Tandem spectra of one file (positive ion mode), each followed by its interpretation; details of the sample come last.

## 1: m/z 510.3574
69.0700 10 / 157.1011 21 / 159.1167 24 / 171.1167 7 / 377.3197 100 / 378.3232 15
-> Ion formula probably C32H48NO4+. (p = 0.88). Elutes at 405 s.
Peak formulas, by exact mass: 377.3197 C28H41+ (C4H7NO4 lost) | 171.1167 C13H15+ | 159.1167 C12H15+ | 157.1011 C12H13+ | 69.0700 C5H9+

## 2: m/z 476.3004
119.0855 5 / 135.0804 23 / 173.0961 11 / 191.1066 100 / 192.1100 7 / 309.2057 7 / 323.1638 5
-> [M+NH4]+ of C27H38O6, probably CCCCOCCOCC(O)COc1ccc(C(C)(C)c2ccc(OCC3CO3)cc2)cc1. (p = 0.78). Elutes at 406 s.
Peak formulas, by exact mass: 309.2057 C18H29O4+ from *C(C)(C)c1ccc(OCC(O)COCCOCCCC)cc1 | 191.1066 C12H15O2+ from *C(C)(C)c1ccc(OCC2CO2)cc1 | 173.0961 C12H13O+ | 135.0804 C9H11O+ | 119.0855 C9H11+
Candidates for C27H38O6 [M+NH4]+, with the chance of each: CCCCOCCOCC(O)COc1ccc(C(C)(C)c2ccc(OCC3CO3)cc2)cc1 (78%) | none of these (22%)

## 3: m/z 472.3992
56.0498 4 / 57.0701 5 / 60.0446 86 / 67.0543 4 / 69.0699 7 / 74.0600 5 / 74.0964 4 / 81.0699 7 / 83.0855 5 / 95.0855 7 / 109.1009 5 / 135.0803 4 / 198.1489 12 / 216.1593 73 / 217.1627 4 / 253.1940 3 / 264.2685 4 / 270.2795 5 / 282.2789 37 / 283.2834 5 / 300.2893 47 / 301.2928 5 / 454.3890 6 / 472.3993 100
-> Tentatively the lipid Cer 27:1;O4 (C27H53NO5, [M+H]+). (p = 0.68). Elutes at 406 s.
Peak formulas, by exact mass: 472.3993 C27H54NO5+ (precursor) | 454.3890 C27H52NO4+ (H2O lost) | 300.2893 C18H38NO2+ (C9H16O3 lost) | 282.2789 C18H36NO+ (C9H18O4 lost) | 270.2795 C17H36NO+ | 264.2685 C18H34N+ | 253.1940 C19H25+ | 216.1593 C11H22NO3+ | 198.1489 C11H20NO2+ | 135.0803 C9H11O+ | 109.1009 C8H13+ | 95.0855 C7H11+ | 83.0855 C6H11+ | 81.0699 C6H9+ | 74.0964 C4H12N+ | 74.0600 C3H8NO+ | 69.0699 C5H9+ | 67.0543 C5H7+ | 60.0446 C2H6NO+ | 57.0701 C4H9+ | 56.0498 C3H6N+

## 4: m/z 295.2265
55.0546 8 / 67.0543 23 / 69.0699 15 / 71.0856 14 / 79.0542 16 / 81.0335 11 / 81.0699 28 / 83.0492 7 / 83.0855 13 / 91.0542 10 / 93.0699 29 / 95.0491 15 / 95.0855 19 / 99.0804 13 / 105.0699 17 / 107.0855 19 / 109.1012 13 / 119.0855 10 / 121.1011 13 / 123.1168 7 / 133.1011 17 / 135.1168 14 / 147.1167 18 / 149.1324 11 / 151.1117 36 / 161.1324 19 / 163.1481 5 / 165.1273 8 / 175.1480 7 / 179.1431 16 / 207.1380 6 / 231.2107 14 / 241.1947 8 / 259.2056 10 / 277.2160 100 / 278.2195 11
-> Tentatively the lipid FA 18:3;O (C18H30O3, [M+H]+). (p = 0.56). Elutes at 406 s.
Peak formulas, by exact mass: 277.2160 C18H29O2+ (H2O lost) | 259.2056 C18H27O+ (2 H2O lost) | 241.1947 C18H25+ (3 H2O lost) | 231.2107 C17H27+ (CH2O2 + H2O lost) | 207.1380 C13H19O2+ (C5H12O lost) | 179.1431 C12H19O+ (C6H12O2 lost) | 175.1480 C13H19+ (C5H12O3 lost) | 165.1273 C11H17O+ (C7H14O2 lost) | 163.1481 C12H19+ (C6H12O3 lost) | 161.1324 C12H17+ (C6H14O3 lost) | 151.1117 C10H15O+ (C8H16O2 lost) | 149.1324 C11H17+ (C7H14O3 lost) | 147.1167 C11H15+ (C7H16O3 lost) | 135.1168 C10H15+ (C8H16O3 lost) | 133.1011 C10H13+ (C8H18O3 lost) | 123.1168 C9H15+ (C9H16O3 lost) | 121.1011 C9H13+ (C9H18O3 lost) | 119.0855 C9H11+ (C9H20O3 lost) | 109.1012 C8H13+ (C10H18O3 lost) | 107.0855 C8H11+ (C10H20O3 lost) | 105.0699 C8H9+ (C10H22O3 lost) | 99.0804 C6H11O+ (C12H20O2 lost) | 95.0855 C7H11+ | 95.0491 C6H7O+ | 93.0699 C7H9+ | 91.0542 C7H7+ | 83.0855 C6H11+ | 83.0492 C5H7O+ | 81.0699 C6H9+ | 81.0335 C5H5O+ | 79.0542 C6H7+ | 71.0856 C5H11+ | 69.0699 C5H9+ | 67.0543 C5H7+ | 55.0546 C4H7+

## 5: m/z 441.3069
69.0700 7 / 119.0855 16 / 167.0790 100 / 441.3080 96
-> Ion formula probably C22H41N4O5+. The call may need more than this one scan. (p = 0.64). Elutes at 408 s.
Peak formulas, by exact mass: 441.3080 C22H41N4O5+ (precursor) | 119.0855 C9H11+ | 69.0700 C5H9+

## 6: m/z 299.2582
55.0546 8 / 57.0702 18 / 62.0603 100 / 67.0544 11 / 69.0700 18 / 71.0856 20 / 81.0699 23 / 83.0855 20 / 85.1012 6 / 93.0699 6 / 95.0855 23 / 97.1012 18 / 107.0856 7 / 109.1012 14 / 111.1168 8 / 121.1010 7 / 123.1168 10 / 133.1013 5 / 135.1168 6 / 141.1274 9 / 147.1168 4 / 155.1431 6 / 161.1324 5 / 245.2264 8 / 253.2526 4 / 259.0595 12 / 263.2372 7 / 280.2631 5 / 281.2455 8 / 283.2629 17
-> C18H35O3+; most likely C18H34O3 as [M+H]+. No structure assigned. (p = 0.80). Elutes at 411 s.
Peak formulas, by exact mass: 263.2372 C18H31O+ (2 H2O lost) | 253.2526 C17H33O+ (CH2O2 lost) | 245.2264 C18H29+ (3 H2O lost) | 161.1324 C12H17+ (C6H18O3 lost) | 155.1431 C10H19O+ (C8H16O2 lost) | 147.1168 C11H15+ (C7H20O3 lost) | 141.1274 C9H17O+ (C9H18O2 lost) | 135.1168 C10H15+ (C8H20O3 lost) | 133.1013 C10H13+ (C8H22O3 lost) | 123.1168 C9H15+ (C9H20O3 lost) | 121.1010 C9H13+ (C9H22O3 lost) | 111.1168 C8H15+ (C10H20O3 lost) | 109.1012 C8H13+ (C10H22O3 lost) | 107.0856 C8H11+ (C10H24O3 lost) | 97.1012 C7H13+ | 95.0855 C7H11+ | 93.0699 C7H9+ | 85.1012 C6H13+ | 83.0855 C6H11+ | 81.0699 C6H9+ | 71.0856 C5H11+ | 69.0700 C5H9+ | 67.0544 C5H7+ | 57.0702 C4H9+ | 55.0546 C4H7+
Candidates for C18H34O3 [M+H]+, with the chance of each: 9-Oxooctadecanoic acid, CCCCCCCCCC(=O)CCCCCCCC(=O)O (46%) | 10-Oxooctadecanoic acid, CCCCCCCCC(=O)CCCCCCCCC(=O)O (5%) | FA 18:1+1O, CCCCCCCCC1OC1CCCCCCCC(=O)O (4%) | none of these (45%)

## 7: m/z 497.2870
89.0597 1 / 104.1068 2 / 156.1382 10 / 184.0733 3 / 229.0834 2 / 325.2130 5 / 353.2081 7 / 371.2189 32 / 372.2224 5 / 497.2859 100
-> C28H42NaO6+; most likely C28H42O6 as [M+Na]+. No structure assigned. Likely class: Prenol lipids. (p = 0.81). Elutes at 412 s.
Peak formulas, by exact mass: 497.2859 C28H42NaO6+ (precursor) | 371.2189 C21H32NaO4+ (C7H10O2 lost) | 353.2081 C21H30NaO3+ (C7H12O3 lost) | 325.2130 C20H30NaO2+ (C8H12O4 lost) | 229.0834 C12H14NaO3+

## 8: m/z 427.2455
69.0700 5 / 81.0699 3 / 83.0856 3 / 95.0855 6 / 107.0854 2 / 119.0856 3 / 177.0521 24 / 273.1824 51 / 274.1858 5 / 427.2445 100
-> C24H36NaO5+; most likely C24H36O5 as [M+Na]+. No structure assigned. (p = 0.89). Elutes at 413 s.
Peak formulas, by exact mass: 427.2445 C24H36NaO5+ (precursor) | 273.1824 C16H26NaO2+ (C8H10O3 lost) | 177.0521 C8H10NaO3+ | 119.0856 C9H11+ | 107.0854 C8H11+ | 95.0855 C7H11+ | 83.0856 C6H11+ | 81.0699 C6H9+ | 69.0700 C5H9+

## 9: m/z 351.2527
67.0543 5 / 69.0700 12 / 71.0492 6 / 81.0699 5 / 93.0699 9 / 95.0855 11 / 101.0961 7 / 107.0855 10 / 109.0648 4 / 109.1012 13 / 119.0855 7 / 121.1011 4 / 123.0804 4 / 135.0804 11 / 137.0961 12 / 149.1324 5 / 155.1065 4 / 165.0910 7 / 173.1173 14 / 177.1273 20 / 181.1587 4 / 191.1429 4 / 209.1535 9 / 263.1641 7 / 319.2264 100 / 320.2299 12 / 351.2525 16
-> C21H35O4+; most likely C21H34O4 as [M+H]+. No structure assigned. (p = 0.81). Elutes at 415 s.
Peak formulas, by exact mass: 351.2525 C21H35O4+ (precursor) | 319.2264 C20H31O3+ (CH4O lost) | 263.1641 C16H23O3+ (C5H12O lost) | 209.1535 C13H21O2+ (C8H14O2 lost) | 191.1429 C13H19O+ (C8H16O3 lost) | 181.1587 C12H21O+ (C9H14O3 lost) | 177.1273 C12H17O+ (C9H18O3 lost) | 173.1173 C9H17O3+ (C12H18O lost) | 165.0910 C10H13O2+ (C11H22O2 lost) | 155.1065 C9H15O2+ (C12H20O2 lost) | 149.1324 C11H17+ | 137.0961 C9H13O+ | 135.0804 C9H11O+ | 123.0804 C8H11O+ | 121.1011 C9H13+ | 119.0855 C9H11+ | 109.1012 C8H13+ | 109.0648 C7H9O+ | 107.0855 C8H11+ | 101.0961 C6H13O+ | 95.0855 C7H11+ | 93.0699 C7H9+ | 81.0699 C6H9+ | 71.0492 C4H7O+ | 69.0700 C5H9+ | 67.0543 C5H7+

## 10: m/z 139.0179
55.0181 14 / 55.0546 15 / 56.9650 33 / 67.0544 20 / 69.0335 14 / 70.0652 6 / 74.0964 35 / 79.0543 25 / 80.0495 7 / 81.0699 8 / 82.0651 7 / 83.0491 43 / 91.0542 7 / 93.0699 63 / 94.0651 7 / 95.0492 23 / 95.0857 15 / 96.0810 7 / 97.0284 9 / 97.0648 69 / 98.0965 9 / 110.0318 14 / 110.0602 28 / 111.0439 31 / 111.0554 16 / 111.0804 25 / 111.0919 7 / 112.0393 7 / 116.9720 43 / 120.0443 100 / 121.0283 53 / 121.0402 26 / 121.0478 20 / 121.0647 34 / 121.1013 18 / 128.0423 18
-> Reads as calcium adduct ion (CaC4H7N2O+). This scan alone may not settle the call. (p = 0.77). Elutes at 417 s.

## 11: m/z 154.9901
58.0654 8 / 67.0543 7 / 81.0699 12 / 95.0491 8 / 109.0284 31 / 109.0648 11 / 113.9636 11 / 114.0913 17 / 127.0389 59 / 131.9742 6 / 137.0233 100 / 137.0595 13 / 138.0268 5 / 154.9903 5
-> Reads as iron adduct ion (FeC4H7N2O+). This scan alone may not settle the call. (p = 0.91). Elutes at 418 s.

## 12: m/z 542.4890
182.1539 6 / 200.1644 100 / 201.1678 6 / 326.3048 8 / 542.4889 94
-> Ion formula probably C31H64N3O4+. (p = 0.58). Elutes at 418 s.
Peak formulas, by exact mass: 542.4889 C31H64N3O4+ (precursor) | 326.3048 C20H40NO2+ | 200.1644 C11H22NO2+ | 182.1539 C11H20NO+

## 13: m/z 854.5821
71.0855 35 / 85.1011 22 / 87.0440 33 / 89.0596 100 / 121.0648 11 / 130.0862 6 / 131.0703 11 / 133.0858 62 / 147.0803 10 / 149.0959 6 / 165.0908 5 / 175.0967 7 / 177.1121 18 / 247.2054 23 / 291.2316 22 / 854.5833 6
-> [M+NH4]+ of C43H80O15; a weak lead is CCCCCCCCCc1ccc(OCCOCCOCCOCCOCCOCCOCCOCCOCCOCCOCCOCCOCCOCCO)cc1 or something close to it. Likely class: Phenol ethers. (p = 0.52). Elutes at 419 s.
Peak formulas, by exact mass: 854.5833 C43H84NO15+ (precursor) | 291.2316 C19H31O2+ | 247.2054 C17H27O+ | 177.1121 C8H17O4+ | 175.0967 C8H15O4+ | 165.0908 C10H13O2+ | 149.0959 C10H13O+ | 147.0803 C10H11O+ | 133.0858 C6H13O3+ | 131.0703 C6H11O3+ | 121.0648 C8H9O+ | 89.0596 C4H9O2+ | 87.0440 C4H7O2+ | 85.1011 C6H13+ | 71.0855 C5H11+
Candidates for C43H80O15 [M+NH4]+, with the chance of each: CCCCCCCCCc1ccc(OCCOCCOCCOCCOCCOCCOCCOCCOCCOCCOCCOCCOCCOCCO)cc1 (33%) | CCC(C)CCC(CC)c1ccc(OCCOCCOCCOCCOCCOCCOCCOCCOCCOCCOCCOCCOCCOCCO)cc1 (6%) | CCCCCCC(C)(C)c1ccc(OCCOCCOCCOCCOCCOCCOCCOCCOCCOCCOCCOCCOCCOCCO)cc1 (4%) | none of these (57%)

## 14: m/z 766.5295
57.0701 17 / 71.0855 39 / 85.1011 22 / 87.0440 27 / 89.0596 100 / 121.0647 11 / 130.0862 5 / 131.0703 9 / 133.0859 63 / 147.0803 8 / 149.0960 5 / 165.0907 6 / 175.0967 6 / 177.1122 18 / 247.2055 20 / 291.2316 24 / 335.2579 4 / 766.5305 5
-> [M+NH4]+ of C39H72O13; a weak lead is CCCCCCCCCc1ccc(OCCOCCOCCOCCOCCOCCOCCOCCOCCOCCOCCOCCO)cc1 or something close to it. (p = 0.52). Elutes at 419 s.
Peak formulas, by exact mass: 766.5305 C39H76NO13+ (precursor) | 335.2579 C21H35O3+ | 291.2316 C19H31O2+ | 247.2055 C17H27O+ | 177.1122 C8H17O4+ | 175.0967 C8H15O4+ | 165.0907 C10H13O2+ | 149.0960 C10H13O+ | 147.0803 C10H11O+ | 133.0859 C6H13O3+ | 131.0703 C6H11O3+ | 121.0647 C8H9O+ | 89.0596 C4H9O2+ | 87.0440 C4H7O2+ | 85.1011 C6H13+ | 71.0855 C5H11+ | 57.0701 C4H9+
Candidates for C39H72O13 [M+NH4]+, with the chance of each: CCCCCCCCCc1ccc(OCCOCCOCCOCCOCCOCCOCCOCCOCCOCCOCCOCCO)cc1 (33%) | CCCCCCC(C)(C)c1ccc(OCCOCCOCCOCCOCCOCCOCCOCCOCCOCCOCCOCCO)cc1 (4%) | none of these (63%)

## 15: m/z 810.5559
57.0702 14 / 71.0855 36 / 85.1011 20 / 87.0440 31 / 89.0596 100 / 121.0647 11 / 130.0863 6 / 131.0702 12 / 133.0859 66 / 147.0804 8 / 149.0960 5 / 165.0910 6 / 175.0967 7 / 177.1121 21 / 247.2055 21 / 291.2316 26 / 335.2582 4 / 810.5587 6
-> [M+NH4]+ of C41H76O14; a weak lead is CCCCCCCCCc1ccc(OCCOCCOCCOCCOCCOCCOCCOCCOCCOCCOCCOCCOCCO)cc1 or something close to it. (p = 0.52). Elutes at 419 s.
Peak formulas, by exact mass: 810.5587 C41H80NO14+ (precursor) | 335.2582 C21H35O3+ | 291.2316 C19H31O2+ | 247.2055 C17H27O+ | 177.1121 C8H17O4+ | 175.0967 C8H15O4+ | 165.0910 C10H13O2+ | 149.0960 C10H13O+ | 147.0804 C10H11O+ | 133.0859 C6H13O3+ | 131.0702 C6H11O3+ | 121.0647 C8H9O+ | 89.0596 C4H9O2+ | 87.0440 C4H7O2+ | 85.1011 C6H13+ | 71.0855 C5H11+ | 57.0702 C4H9+
Candidates for C41H76O14 [M+NH4]+, with the chance of each: CCCCCCCCCc1ccc(OCCOCCOCCOCCOCCOCCOCCOCCOCCOCCOCCOCCOCCO)cc1 (23%) | CCCCCCC(C)(C)c1ccc(OCCOCCOCCOCCOCCOCCOCCOCCOCCOCCOCCOCCOCCO)cc1 (5%) | CCC(C)CCC(CC)c1ccc(OCCOCCOCCOCCOCCOCCOCCOCCOCCOCCOCCOCCOCCO)cc1 (5%) | CCCCCC(C)(CC)c1ccc(OCCOCCOCCOCCOCCOCCOCCOCCOCCOCCOCCOCCOCCO)cc1 (3%) | none of these (64%)

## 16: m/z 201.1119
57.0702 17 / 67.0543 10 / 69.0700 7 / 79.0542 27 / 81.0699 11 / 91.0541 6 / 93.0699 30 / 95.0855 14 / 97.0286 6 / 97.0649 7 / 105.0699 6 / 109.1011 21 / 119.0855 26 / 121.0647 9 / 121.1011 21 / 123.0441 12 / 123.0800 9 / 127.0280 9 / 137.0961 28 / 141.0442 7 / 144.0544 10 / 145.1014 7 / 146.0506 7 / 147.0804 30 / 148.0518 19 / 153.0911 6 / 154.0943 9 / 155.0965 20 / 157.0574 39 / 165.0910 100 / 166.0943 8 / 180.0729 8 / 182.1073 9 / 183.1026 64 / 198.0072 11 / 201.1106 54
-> C10H17O4+; most likely C10H16O4 as [M+H]+. No structure assigned. (p = 0.79). Elutes at 421 s.
Peak formulas, by exact mass: 201.1106 C10H17O4+ (precursor) | 165.0910 C10H13O2+ (2 H2O lost) | 153.0911 C9H13O2+ (CH4O2 lost) | 147.0804 C10H11O+ (3 H2O lost) | 137.0961 C9H13O+ (CH2O2 + H2O lost) | 123.0800 C8H11O+ (C2H6O3 lost) | 123.0441 C7H7O2+ (C3H10O2 lost) | 121.1011 C9H13+ (CH4O4 lost) | 121.0647 C8H9O+ (C2H8O3 lost) | 119.0855 C9H11+ (CH6O4 lost) | 109.1011 C8H13+ (C2H4O4 lost) | 105.0699 C8H9+ (C2H8O4 lost) | 97.0649 C6H9O+ (C4H8O3 lost) | 97.0286 C5H5O2+ (C5H12O2 lost) | 95.0855 C7H11+ (C3H6O4 lost) | 93.0699 C7H9+ (C3H8O4 lost) | 91.0541 C7H7+ (C3H10O4 lost) | 81.0699 C6H9+ (C4H8O4 lost) | 79.0542 C6H7+ (C4H10O4 lost) | 69.0700 C5H9+ (C5H8O4 lost) | 67.0543 C5H7+ (C5H10O4 lost) | 57.0702 C4H9+ (C6H8O4 lost)

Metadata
Species: Alternaria
Mass spectrometer: Q Exactive
Method: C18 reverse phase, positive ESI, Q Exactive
Extract: ethyl acetate
Time: 3 weeks
Material: fungal culture extract
Study: Chemical and Genetic Fungal Diversity
